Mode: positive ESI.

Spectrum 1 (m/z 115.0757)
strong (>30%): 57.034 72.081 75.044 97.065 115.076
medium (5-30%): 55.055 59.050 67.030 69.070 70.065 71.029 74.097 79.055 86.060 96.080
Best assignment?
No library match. No confident formula. Neutral losses: H2O to 97.065, CH2O2 to 69.070, C2H4O2 to 55.055. Low-mass fragments fit 97.065 C6H9O+, 86.060 C4H8NO+, 75.044 C3H7O2+, 70.065 C4H8N+, 69.070 C5H9+, 59.050 C3H7O+, 57.034 C3H5O+, 55.055 C4H7+. Retention 4.2 min.

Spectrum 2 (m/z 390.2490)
strong (>30%): 97.065 [C6H9O+] 99.044 [C5H7O2+] 109.065 [C7H9O+] 123.080 149.024 [C8H5O3+]
medium (5-30%): 55.055 [C4H7+] 57.034 [C3H5O+] 57.070 [C4H9+] 59.050 [C3H7O+] 71.050 [C4H7O+] 71.086 [C5H11+] 85.028 [C4H5O2+] 95.049 [C6H7O+] 95.086 [C7H11+] 99.081 [C6H11O+] 101.060 [C5H9O2+] 107.086 [C8H11+] 109.101 [C8H13+] 111.045 [C6H7O2+] 111.081 [C7H11O+] 113.060 [C6H9O2+] 115.076 [C6H11O2+] 121.101 [C9H13+] 127.076 [C7H11O2+] 137.097 [C9H13O+] 141.092 [C8H13O2+] 157.086 [C8H13O3+] 169.086 [C9H13O3+]
Annotation?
Best ion formula, uncertain: C19H36NO7+. A better scan would help confirm this. Retention 4.1 min.

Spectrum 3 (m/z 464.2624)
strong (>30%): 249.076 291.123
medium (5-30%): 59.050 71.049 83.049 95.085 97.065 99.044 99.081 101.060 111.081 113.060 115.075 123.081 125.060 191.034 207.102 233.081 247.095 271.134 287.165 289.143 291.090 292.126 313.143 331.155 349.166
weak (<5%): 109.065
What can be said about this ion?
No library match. No confident formula. Low-mass fragments fit 125.060 C7H9O2+, 115.075 C6H11O2+, 113.060 C6H9O2+, 111.081 C7H11O+, 101.060 C5H9O2+, 99.081 C6H11O+, 99.044 C5H7O2+, 97.065 C6H9O+, 95.085 C7H11+, 83.049 C5H7O+, 71.049 C4H7O+, 59.050 C3H7O+. Retention 4.3 min.

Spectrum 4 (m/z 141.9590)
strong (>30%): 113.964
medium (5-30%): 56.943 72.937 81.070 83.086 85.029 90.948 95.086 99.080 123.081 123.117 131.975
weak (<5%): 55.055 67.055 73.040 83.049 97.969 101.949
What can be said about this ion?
Reads as iron adduct ion (FeC3H4NO2+). Retention 4.3 min.

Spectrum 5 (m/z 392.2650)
strong (>30%): 97.065 [C6H9O+] 99.044 [C5H7O2+] 113.060 [C6H9O2+] 123.081 149.024 [C8H5O3+]
medium (5-30%): 55.055 [C4H7+] 57.034 [C3H5O+] 57.071 [C4H9+] 67.055 [C5H7+] 69.070 [C5H9+] 71.086 [C5H11+] 73.065 [C4H9O+] 85.029 [C4H5O2+] 93.070 [C7H9+] 95.085 [C7H11+] 99.080 [C6H11O+] 101.060 [C5H9O2+] 109.065 [C7H9O+] 111.081 [C7H11O+] 115.076 [C6H11O2+] 121.102 [C9H13+] 137.096 [C9H13O+] 141.090 153.092 [C9H13O2+] 157.087 [C8H13O3+] 249.076 291.122 374.244
Which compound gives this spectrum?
Ion C19H38NO7+, likely [M+NH4]+ of C19H34O7; structure open. Retention 4.1 min.

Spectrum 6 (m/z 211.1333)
strong (>30%): 109.065 [C7H9O+] 109.101 [C8H13+] 121.102 [C9H13+] 137.097 [C9H13O+] 149.133 [C11H17+] 153.091 [C9H13O2+] 167.143 [C11H19O+] 177.128 195.139
medium (5-30%): 57.034 [C3H5O+] 69.070 [C5H9+] 83.086 [C6H11+] 93.070 [C7H9+] 95.049 [C6H7O+] 95.086 [C7H11+] 97.029 [C5H5O2+] 97.065 [C6H9O+] 107.086 [C8H11+] 111.080 [C7H11O+] 115.076 [C6H11O2+] 119.086 [C9H11+] 123.117 [C9H15+] 125.097 [C8H13O+] 135.081 [C9H11O+] 135.117 [C10H15+] 139.112 [C9H15O+] 152.116 159.117
Annotation?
The ion is C12H19O3+. Retention 3.8 min.

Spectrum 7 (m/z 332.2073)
strong (>30%): 97.065 [C6H9O+] 99.044 [C5H7O2+] 101.060 [C5H9O2+] 113.060 [C6H9O2+] 115.076 [C6H11O2+]
medium (5-30%): 55.055 [C4H7+] 57.034 [C3H5O+] 59.050 [C3H7O+] 67.055 [C5H7+] 69.070 [C5H9+] 74.097 81.070 [C6H9+] 93.070 [C7H9+] 95.049 [C6H7O+] 95.086 [C7H11+] 109.065 [C7H9O+] 111.044 [C6H7O2+] 111.081 [C7H11O+] 123.081 125.060 [C7H9O2+] 131.071 [C6H11O3+] 137.097 [C9H13O+] 139.076 [C8H11O2+] 149.060 [C9H9O2+] 150.063 164.920 169.086 [C9H13O3+] 171.102 [C9H15O3+]
Which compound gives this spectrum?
Ion C16H30NO6+, likely [M+NH4]+ of C16H26O6; structure open. Retention 4.2 min.

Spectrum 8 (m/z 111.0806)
strong (>30%): 111.081 [C7H11O+ precursor]
medium (5-30%): 55.055 [C4H7+] 79.054 [C6H7+] 86.993 91.054 93.070 [C7H9+] 95.049 [C6H7O+] 105.004
weak (<5%): 55.018 [C3H3O+] 67.055 [C5H7+] 68.896 68.982 69.045 81.070 [C6H9+] 83.061 83.086 [C6H11+] 87.004 98.946 100.024
Identity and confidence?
Ion C7H11O+, likely [M+H]+ of C7H10O; structure open. Retention 3.8 min.
Candidates, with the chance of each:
  Cyclohexanecarboxylic acid, O=C(O)C1CCCCC1 as [M+H-H2O]+: 0.15
  cyclohexylidenemethanone, O=C=C1CCCCC1 as [M+H]+: 0.11
  not listed: 0.74

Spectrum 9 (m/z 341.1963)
strong (>30%): 95.086 [C7H11+] 97.065 [C6H9O+] 99.044 [C5H7O2+] 123.081
medium (5-30%): 57.034 [C3H5O+] 59.050 [C3H7O+] 85.029 [C4H5O2+] 101.060 [C5H9O2+] 107.086 [C8H11+] 109.065 [C7H9O+] 109.101 [C8H13+] 111.044 [C6H7O2+] 111.081 [C7H11O+] 113.060 [C6H9O2+] 115.076 [C6H11O2+] 119.086 [C9H11+] 121.063 121.102 [C9H13+] 123.042 137.058 137.096 [C9H13O+] 139.076 [C8H11O2+] 139.112 [C9H15O+] 141.092 [C8H13O2+] 153.091 [C9H13O2+] 159.117 [C12H15+] 165.091 [C10H13O2+] 209.079
Identity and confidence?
Best ion formula, uncertain: C18H29O6+. Retention 3.9 min.

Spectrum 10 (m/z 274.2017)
strong (>30%): 97.065 [C6H9O+] 99.081 [C6H11O+] 101.060 [C5H9O2+] 113.060 [C6H9O2+] 121.101 [C9H13+] 123.081 193.123 [C12H17O2+]
medium (5-30%): 81.070 [C6H9+] 85.065 [C5H9O+] 93.070 [C7H9+] 95.086 [C7H11+] 97.102 [C7H13+] 99.044 [C5H7O2+] 107.086 [C8H11+] 109.065 [C7H9O+] 109.102 [C8H13+] 111.045 [C6H7O2+] 111.081 [C7H11O+] 123.117 [C9H15+] 125.097 [C8H13O+] 127.075 [C7H11O2+] 127.112 [C8H15O+] 139.112 [C9H15O+] 147.117 [C11H15+] 175.111 211.134 [C12H19O3+] 221.118 239.127
Best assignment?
Ion C14H28NO4+, likely [M+NH4]+ of C14H24O4; structure open. Retention 4.1 min.

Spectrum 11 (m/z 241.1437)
strong (>30%): 121.102 [C9H13+] 123.081 163.112 [C11H15O+] 183.102 [C10H15O3+]
medium (5-30%): 85.065 [C5H9O+] 93.070 [C7H9+] 95.086 [C7H11+] 97.065 [C6H9O+] 103.039 [C4H7O3+] 107.086 [C8H11+] 109.065 [C7H9O+] 109.101 [C8H13+] 111.044 [C6H7O2+] 113.060 [C6H9O2+] 119.086 [C9H11+] 125.060 [C7H9O2+] 127.039 [C6H7O3+] 137.096 [C9H13O+] 139.113 [C9H15O+] 145.102 [C11H13+] 159.117 [C12H15+] 165.091 [C10H13O2+] 177.128 [C12H17O+] 187.112 [C13H15O+] 205.123 [C13H17O2+]
weak (<5%): 122.105 130.094 135.118 [C10H15+]
Which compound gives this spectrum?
Ion C13H21O4+, likely [M+H]+ of C13H20O4; structure open. Retention 3.8 min.

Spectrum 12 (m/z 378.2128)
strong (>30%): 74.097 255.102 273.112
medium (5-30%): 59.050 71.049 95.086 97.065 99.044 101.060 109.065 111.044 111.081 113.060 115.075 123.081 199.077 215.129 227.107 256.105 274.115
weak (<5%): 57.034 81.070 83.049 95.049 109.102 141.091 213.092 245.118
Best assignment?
Best ion formula, uncertain: C17H32NO8+. A better scan would help confirm this. Much of the strong signal is not assigned to this ion. Retention 3.9 min.

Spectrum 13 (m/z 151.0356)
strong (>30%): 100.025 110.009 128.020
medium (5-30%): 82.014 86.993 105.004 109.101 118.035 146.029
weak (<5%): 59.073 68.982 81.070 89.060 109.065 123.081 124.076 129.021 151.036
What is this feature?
Reads as magnesium adduct ion (MgC5H7N2O2+). Retention 4.3 min.

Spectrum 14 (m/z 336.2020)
strong (>30%): 97.065 [C6H9O+] 101.060 [C5H9O2+] 109.065 [C7H9O+] 115.076 [C6H11O2+] 123.081
medium (5-30%): 55.055 [C4H7+] 57.034 [C3H5O+] 59.050 [C3H7O+] 67.055 [C5H7+] 69.034 [C4H5O+] 69.070 [C5H9+] 71.050 [C4H7O+] 81.070 [C6H9+] 83.049 [C5H7O+] 85.065 [C5H9O+] 95.086 [C7H11+] 99.044 [C5H7O2+] 99.081 [C6H11O+] 111.044 [C6H7O2+] 113.060 [C6H9O2+] 121.102 [C9H13+] 125.060 [C7H9O2+] 131.071 [C6H11O3+] 135.118 [C10H15+] 137.097 [C9H13O+] 139.076 [C8H11O2+] 141.092 [C8H13O2+] 169.086 [C9H13O3+]
Which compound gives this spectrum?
Ion C15H30NO7+, likely [M+NH4]+ of C15H26O7; structure open. Retention 4.1 min.

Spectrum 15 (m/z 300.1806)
strong (>30%): 97.065 [C6H9O+] 99.044 [C5H7O2+]
medium (5-30%): 74.097 95.086 [C7H11+] 97.029 [C5H5O2+] 99.081 [C6H11O+] 101.060 [C5H9O2+] 107.086 [C8H11+] 109.065 [C7H9O+] 109.101 [C8H13+] 111.045 [C6H7O2+] 111.081 [C7H11O+] 113.060 [C6H9O2+] 115.076 [C6H11O2+] 121.101 [C9H13+] 123.081 125.060 [C7H9O2+] 125.097 [C8H13O+] 127.076 [C7H11O2+] 137.096 [C9H13O+] 139.076 [C8H11O2+] 157.086 [C8H13O3+] 209.118 [C12H17O3+] 261.110
weak (<5%): 59.050 [C3H7O+] 83.049 [C5H7O+] 123.117 [C9H15+] 179.107 [C11H15O2+]
What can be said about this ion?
Ion C15H26NO5+, likely [M+NH4]+ of C15H22O5; structure open. Retention 4.0 min.

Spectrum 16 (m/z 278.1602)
strong (>30%): 97.065 [C6H9O+] 107.967 115.076 [C6H11O2+] 125.060 [C7H9O2+]
medium (5-30%): 57.034 [C3H5O+] 69.070 [C5H9+] 73.065 [C4H9O+] 81.070 [C6H9+] 85.029 [C4H5O2+] 95.086 [C7H11+] 101.060 [C5H9O2+] 109.065 [C7H9O+] 111.044 [C6H7O2+] 123.081 135.045 [C8H7O2+] 137.096 [C9H13O+] 143.070 [C7H11O3+] 149.024 [C8H5O3+] 165.092 [C10H13O2+] 169.086 [C9H13O3+]
weak (<5%): 55.055 [C4H7+] 59.050 [C3H7O+] 109.102 [C8H13+] 113.060 [C6H9O2+] 116.078 139.076 [C8H11O2+] 183.103 [C10H15O3+] 242.114
What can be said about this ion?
Ion C12H24NO6+, likely [M+NH4]+ of C12H20O6; structure open. Retention 3.9 min.

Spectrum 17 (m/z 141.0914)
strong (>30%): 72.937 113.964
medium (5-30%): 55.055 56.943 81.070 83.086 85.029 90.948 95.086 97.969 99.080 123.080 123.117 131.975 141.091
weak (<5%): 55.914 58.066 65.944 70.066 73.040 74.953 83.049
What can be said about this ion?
Ion C8H13O2+, likely [M+H]+ of C8H12O2; structure open. Much of the strong signal is not assigned to this ion. Retention 4.3 min.

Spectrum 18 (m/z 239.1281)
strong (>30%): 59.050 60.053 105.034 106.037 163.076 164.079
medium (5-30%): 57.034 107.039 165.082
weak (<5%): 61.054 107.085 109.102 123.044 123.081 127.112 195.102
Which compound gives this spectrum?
Ion C13H19O4+, likely [M+H]+ of C13H18O4; structure open. Much of the strong signal is not assigned to this ion. Retention 4.0 min.

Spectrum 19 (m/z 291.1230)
strong (>30%): 231.102 [C14H15O3+]
medium (5-30%): 71.049 [C4H7O+] 93.070 [C7H9+] 95.086 [C7H11+] 97.065 [C6H9O+] 101.060 [C5H9O2+] 107.085 [C8H11+] 109.065 [C7H9O+] 111.044 [C6H7O2+] 123.081 127.075 [C7H11O2+] 135.044 [C8H7O2+] 135.117 [C10H15+] 153.127 161.060 [C10H9O2+] 169.086 [C9H13O3+] 170.090 175.112 [C12H15O+] 185.097 [C13H13O+] 189.055 [C11H9O3+] 189.092 [C12H13O2+] 203.107 [C13H15O2+] 213.091 [C14H13O2+] 232.106 241.086 [C15H13O3+] 259.097 [C15H15O4+] 291.122 [C16H19O5+ precursor]
weak (<5%): 227.128
Annotation?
Ion C16H19O5+, likely [M+H]+ of C16H18O5; structure open. Retention 4.3 min.

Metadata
Species: Homo sapiens
Instrument: Q Exactive
Sample: treatment: peroxymonosulfate bleaching; material: tooth crown (enamel and dentin); method: C18 LC-MS/MS positive mode DDA, Q Exactive
Dataset: phase 3 300 human teeth samples
Keywords: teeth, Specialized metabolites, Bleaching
